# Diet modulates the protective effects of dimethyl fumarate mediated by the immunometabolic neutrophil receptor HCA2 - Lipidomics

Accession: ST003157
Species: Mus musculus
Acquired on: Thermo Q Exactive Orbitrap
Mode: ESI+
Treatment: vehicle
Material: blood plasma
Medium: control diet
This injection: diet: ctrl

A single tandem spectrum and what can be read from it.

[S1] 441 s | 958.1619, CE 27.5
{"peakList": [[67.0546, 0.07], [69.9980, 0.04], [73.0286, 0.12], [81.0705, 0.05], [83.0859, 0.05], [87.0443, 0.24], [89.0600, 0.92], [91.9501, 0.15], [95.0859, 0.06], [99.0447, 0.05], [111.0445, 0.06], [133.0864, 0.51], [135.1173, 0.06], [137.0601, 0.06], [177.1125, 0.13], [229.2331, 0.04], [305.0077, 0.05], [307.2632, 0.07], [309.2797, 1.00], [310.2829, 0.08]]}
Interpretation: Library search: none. No formula scored well. Fragments with one fitting formula: 135.1173 C10H15+, 95.0859 C7H11+, 89.0600 C4H9O2+, 87.0443 C4H7O2+, 83.0859 C6H11+, 73.0286 C3H5O2+, 67.0546 C5H7+. The spectrum may be mixed.
